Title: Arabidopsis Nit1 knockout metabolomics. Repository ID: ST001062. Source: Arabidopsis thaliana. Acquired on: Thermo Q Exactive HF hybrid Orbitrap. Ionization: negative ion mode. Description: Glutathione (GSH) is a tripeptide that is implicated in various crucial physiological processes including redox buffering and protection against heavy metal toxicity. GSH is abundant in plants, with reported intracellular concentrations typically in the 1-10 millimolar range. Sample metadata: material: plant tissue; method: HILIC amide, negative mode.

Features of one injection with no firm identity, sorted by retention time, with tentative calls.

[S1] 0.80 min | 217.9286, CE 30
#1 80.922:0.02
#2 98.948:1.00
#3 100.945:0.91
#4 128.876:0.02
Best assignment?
Likely inorganic or metal-containing ion. Estimated probability 0.65.

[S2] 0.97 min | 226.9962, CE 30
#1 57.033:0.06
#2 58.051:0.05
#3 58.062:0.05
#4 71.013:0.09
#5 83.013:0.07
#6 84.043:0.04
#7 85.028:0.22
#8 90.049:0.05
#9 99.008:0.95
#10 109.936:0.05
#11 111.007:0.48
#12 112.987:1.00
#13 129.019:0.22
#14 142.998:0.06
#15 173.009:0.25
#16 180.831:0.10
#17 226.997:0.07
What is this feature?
Ion C6H8ClO7-, likely [M-H]- of C6H9ClO7; structure open. Estimated probability 0.80.
Chance of each structure: O=C1OC(C(O)CO)C2(O)OC12O as [M+Cl]-: 0.08; 5-[(1S)-1,2-dihydroxyethyl]-4-hydroperoxyoxolane-2,3-dione, O=C1OC(C(O)CO)C(OO)C1=O as [M+Cl]-: 0.07; 5-[(1S)-1,2-dihydroxyethyl]-3,3-dihydroxyoxolane-2,4-dione, O=C1OC(C(O)CO)C(=O)C1(O)O as [M+Cl]-: 0.06; O=C(O)C(O)C(O)C(Cl)C(O)C(=O)O as [M-H]- (in silico): 0.04; other: 0.75
Peak assignments: 173.009 = C6H5O6- loss of H3ClO; 129.019 = C5H5O4- loss of CH3ClO3; 112.987 = C4HO4-; 111.007 = C5H3O3-; 99.008 = C4H3O3-; 85.028 = C4H5O2-; 83.013 = C4H3O2-; 71.013 = C3H3O2-; 57.033 = C3H5O-

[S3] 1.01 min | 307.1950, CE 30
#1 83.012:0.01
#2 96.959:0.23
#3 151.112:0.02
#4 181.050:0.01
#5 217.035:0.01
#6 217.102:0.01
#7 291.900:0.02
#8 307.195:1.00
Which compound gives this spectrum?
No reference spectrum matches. Formula candidates: C15H31O4S- (64% of fragment height). The first would be C15H32O4S as [M-H]-. Under C15H31O4S-: main product ions: 151.112 C10H15O-, 96.959 HO4S-.
